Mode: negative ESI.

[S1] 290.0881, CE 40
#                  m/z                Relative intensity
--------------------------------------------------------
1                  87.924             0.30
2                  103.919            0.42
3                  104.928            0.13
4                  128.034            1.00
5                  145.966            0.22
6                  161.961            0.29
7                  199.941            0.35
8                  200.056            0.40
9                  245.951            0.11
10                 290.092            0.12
Ion formula probably C11H16NO8-. Some main peaks are unassigned, so the spectrum may be mixed. The spectrum may be mixed. Observed at 123 s.

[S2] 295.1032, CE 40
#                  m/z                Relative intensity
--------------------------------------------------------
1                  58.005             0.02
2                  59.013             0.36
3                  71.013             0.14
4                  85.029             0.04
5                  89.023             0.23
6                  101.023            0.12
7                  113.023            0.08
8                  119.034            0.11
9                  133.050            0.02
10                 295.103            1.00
No formula scored well. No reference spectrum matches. Observed at 125 s.

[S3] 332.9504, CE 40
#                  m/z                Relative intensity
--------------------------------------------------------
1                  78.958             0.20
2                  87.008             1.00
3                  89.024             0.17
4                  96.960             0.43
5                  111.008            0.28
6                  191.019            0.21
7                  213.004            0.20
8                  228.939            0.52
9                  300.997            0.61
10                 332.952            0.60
No formula scored well. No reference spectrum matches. Observed at 121 s.

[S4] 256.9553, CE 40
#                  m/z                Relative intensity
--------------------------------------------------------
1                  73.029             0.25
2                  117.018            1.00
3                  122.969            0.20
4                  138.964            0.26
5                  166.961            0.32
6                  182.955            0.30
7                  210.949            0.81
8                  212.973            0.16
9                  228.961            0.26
Reads as inorganic or metal-containing ion. Estimated probability 0.80. The spectrum may be mixed. Observed at 121 s.

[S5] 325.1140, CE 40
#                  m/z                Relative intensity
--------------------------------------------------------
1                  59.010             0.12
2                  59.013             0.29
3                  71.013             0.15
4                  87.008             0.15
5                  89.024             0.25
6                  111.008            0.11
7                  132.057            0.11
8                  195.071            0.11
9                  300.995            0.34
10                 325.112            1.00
Ion formula probably C12H21O10-. Estimated probability 0.89. Observed at 121 s.
Structure candidates for C12H22O10 [M-H]-, most likely first: [3)-Araf-(1->3)-6d-gulo-Hepp-(1->]n, OCCC1OC(O)C(O)C(OC2OC(CO)C(O)C2O)C1O, p=12%; OCC1OC(OC2OC(CO)C(O)C(O)C2O)C(O)CC1O, p=11%; OCC1OC(OC2(CO)OC(CO)C(O)C2O)C(O)CC1O, p=10%; OCC1OC(C2OC(CO)C(O)C(O)C2O)C(O)C(O)C1O, p=9%; OCC1OC(O)C(OC2OC(CO)C(O)C(O)C2O)CC1O, p=5%; not listed, p=53%
Annotated peaks: 325.112 C12H21O10- precursor; 132.057 C9H8O-•; 111.008 C5H3O3-; 89.024 C3H5O3-; 87.008 C3H3O3-; 71.013 C3H3O2-; 59.013 C2H3O2-

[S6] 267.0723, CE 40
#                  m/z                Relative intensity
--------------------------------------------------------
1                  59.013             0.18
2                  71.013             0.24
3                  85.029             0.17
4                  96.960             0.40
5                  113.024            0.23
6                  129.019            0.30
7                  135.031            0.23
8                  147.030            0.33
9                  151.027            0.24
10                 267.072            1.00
The ion is C9H15O9-. A better scan would help confirm this. Observed at 125 s.

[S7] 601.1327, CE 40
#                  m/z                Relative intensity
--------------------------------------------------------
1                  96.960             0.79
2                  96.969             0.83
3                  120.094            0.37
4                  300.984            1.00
Reads as inorganic or metal-containing ion. A better scan would help confirm this. Estimated probability 0.78. Observed at 126 s.

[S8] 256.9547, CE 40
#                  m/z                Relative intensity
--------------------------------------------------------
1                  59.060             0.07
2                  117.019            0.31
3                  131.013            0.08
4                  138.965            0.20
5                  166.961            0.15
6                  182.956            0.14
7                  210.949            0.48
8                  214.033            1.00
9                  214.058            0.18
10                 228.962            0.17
Reads as inorganic or metal-containing ion. A better scan would help confirm this. Estimated probability 0.78. The spectrum may be mixed. Observed at 127 s.

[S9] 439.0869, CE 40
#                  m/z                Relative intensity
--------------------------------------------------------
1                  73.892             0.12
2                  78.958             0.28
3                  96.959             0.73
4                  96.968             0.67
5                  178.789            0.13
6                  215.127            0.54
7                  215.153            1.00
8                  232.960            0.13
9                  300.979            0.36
Reads as inorganic or metal-containing ion. Estimated probability 0.65. Observed at 127 s.

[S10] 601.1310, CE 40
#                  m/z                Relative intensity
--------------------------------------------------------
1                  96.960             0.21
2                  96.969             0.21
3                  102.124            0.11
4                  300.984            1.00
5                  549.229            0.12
Reads as inorganic or metal-containing ion. Estimated probability 0.65. Observed at 124 s.

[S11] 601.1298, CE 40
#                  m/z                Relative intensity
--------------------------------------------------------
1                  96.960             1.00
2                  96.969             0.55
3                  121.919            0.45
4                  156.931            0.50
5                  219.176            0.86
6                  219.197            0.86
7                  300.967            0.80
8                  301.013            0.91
Reads as inorganic or metal-containing ion. A better scan would help confirm this. Estimated probability 0.78. Observed at 122 s.

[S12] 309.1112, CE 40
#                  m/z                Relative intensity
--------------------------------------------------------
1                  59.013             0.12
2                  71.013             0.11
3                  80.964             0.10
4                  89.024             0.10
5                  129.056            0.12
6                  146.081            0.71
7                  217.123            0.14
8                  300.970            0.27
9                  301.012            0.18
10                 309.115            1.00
No formula scored well. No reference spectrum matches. Observed at 126 s.

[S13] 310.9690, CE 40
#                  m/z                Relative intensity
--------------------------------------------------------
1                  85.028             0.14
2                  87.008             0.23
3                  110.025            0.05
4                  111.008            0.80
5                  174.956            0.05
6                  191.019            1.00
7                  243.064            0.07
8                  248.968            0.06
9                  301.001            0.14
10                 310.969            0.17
No formula scored well. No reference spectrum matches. Observed at 121 s.

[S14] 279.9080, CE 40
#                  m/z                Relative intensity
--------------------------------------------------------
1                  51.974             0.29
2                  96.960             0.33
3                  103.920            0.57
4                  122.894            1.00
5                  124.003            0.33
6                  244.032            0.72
Reads as inorganic or metal-containing ion. Estimated probability 0.65. The spectrum may be mixed. Observed at 124 s.

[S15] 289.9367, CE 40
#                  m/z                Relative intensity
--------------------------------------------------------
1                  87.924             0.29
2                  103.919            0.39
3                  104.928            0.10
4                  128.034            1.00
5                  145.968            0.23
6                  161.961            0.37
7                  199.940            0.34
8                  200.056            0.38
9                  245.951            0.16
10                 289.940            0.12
Reads as inorganic or metal-containing ion. Estimated probability 0.80. Observed at 122 s.

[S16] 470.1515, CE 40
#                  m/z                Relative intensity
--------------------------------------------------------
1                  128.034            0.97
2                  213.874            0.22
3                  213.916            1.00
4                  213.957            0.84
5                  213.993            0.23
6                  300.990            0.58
Ion formula probably C17H28NO14-. Some main peaks are unassigned, so the spectrum may be mixed. Observed at 125 s.

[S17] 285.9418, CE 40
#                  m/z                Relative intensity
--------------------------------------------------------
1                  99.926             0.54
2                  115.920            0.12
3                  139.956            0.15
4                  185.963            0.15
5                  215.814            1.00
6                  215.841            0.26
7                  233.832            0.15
Reads as inorganic or metal-containing ion. Estimated probability 0.65. Observed at 122 s.

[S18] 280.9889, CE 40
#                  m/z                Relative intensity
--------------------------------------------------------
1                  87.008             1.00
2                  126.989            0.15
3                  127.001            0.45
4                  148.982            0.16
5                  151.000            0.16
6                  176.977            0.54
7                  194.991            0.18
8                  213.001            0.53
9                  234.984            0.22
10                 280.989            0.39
No formula scored well. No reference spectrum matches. Observed at 124 s.

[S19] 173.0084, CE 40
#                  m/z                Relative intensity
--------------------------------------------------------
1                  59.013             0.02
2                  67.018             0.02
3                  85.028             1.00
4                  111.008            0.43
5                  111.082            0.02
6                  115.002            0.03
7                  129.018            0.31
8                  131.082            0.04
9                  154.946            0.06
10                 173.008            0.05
Likely Aconitic acid, O=C(O)C=C(CC(=O)O)C(=O)O (C6H6O6, [M-H]-). Likely class: Carboxylic acids and derivatives. Estimated probability 0.87. Observed at 125 s.
Structure candidates for C6H6O6 [M-H]-, most likely first: Aconitic acid, O=C(O)C=C(CC(=O)O)C(=O)O, p=87%; not listed, p=13%
Annotated peaks: 173.008 C6H5O6- precursor; 129.018 C5H5O4- loss of CO2; 111.008 C5H3O3- loss of CH2O3; 85.028 C4H5O2- loss of C2O4

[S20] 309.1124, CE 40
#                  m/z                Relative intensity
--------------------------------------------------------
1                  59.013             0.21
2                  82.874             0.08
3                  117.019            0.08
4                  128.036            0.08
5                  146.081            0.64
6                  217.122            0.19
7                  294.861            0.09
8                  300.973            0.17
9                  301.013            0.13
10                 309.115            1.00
No formula scored well. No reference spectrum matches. The spectrum may be mixed. Observed at 125 s.

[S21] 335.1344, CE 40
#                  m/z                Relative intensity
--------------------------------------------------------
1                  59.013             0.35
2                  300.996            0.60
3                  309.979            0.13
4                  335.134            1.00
Ion formula probably C14H23O9-. A better scan would help confirm this. Observed at 120 s.

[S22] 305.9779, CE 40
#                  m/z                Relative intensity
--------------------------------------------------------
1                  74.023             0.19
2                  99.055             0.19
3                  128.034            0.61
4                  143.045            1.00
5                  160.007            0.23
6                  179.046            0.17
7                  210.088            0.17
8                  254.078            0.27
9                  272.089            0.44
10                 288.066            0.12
No formula scored well. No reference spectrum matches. The spectrum may be mixed. Observed at 121 s.

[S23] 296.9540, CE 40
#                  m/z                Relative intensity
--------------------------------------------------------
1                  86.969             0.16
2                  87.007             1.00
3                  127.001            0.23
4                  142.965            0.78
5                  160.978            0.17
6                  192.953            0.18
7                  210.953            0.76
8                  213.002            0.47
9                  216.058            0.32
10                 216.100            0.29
Reads as inorganic or metal-containing ion. Estimated probability 0.80. The spectrum may be mixed. Observed at 123 s.

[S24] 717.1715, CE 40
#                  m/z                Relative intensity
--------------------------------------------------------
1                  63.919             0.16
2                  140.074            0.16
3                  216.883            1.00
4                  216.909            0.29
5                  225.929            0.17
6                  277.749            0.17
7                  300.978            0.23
Ion formula probably C24H36F3O21-. Another ion of the same compound would help confirm this. Some main peaks are unassigned, so the spectrum may be mixed. Observed at 121 s.

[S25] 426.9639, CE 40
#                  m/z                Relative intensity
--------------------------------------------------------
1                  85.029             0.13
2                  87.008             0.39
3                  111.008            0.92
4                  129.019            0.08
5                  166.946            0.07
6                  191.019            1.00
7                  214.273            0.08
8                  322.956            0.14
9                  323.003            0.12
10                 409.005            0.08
No formula scored well. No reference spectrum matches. The spectrum may be mixed. Observed at 126 s.

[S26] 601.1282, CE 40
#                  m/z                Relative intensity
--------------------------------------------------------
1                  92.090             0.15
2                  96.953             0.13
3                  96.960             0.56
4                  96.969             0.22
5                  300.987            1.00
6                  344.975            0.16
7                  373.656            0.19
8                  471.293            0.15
Reads as inorganic or metal-containing ion. A better scan would help confirm this. Estimated probability 0.78. Observed at 121 s.

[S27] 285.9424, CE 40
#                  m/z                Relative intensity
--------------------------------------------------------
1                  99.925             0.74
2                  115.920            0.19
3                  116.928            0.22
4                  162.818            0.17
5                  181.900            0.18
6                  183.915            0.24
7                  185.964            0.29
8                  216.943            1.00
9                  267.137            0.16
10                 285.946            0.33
Reads as inorganic or metal-containing ion. Estimated probability 0.65. Observed at 127 s.

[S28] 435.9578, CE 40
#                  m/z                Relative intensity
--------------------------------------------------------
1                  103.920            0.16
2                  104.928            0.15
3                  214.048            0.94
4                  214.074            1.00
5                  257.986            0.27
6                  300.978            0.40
Reads as inorganic or metal-containing ion. A better scan would help confirm this. Estimated probability 0.78. Observed at 122 s.

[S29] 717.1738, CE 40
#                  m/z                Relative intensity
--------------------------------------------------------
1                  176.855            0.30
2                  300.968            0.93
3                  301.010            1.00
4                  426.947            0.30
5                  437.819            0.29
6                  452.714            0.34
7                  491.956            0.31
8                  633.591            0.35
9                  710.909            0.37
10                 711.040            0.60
Ion formula probably C24H36F3O21-. Another ion of the same compound would help confirm this. Some main peaks are unassigned, so the spectrum may be mixed. Observed at 120 s.

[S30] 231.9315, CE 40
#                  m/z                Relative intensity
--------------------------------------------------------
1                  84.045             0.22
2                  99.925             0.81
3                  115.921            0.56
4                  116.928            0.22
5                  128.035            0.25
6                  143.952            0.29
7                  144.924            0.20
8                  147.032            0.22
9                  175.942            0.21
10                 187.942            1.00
Reads as inorganic or metal-containing ion. Estimated probability 0.80. Observed at 125 s.

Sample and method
Sample origin: Triticum aestivum
MS platform: Thermo Q Exactive HF-X Orbitrap
Study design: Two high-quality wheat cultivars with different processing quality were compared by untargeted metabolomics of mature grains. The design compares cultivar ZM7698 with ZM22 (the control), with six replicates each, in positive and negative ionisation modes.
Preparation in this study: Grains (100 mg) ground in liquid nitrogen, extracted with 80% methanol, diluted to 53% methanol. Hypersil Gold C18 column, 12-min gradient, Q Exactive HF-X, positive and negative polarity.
Method: negative polarity, C18
Strain: Zhoumai 22
Material: grain
Extract: 80% methanol
Title: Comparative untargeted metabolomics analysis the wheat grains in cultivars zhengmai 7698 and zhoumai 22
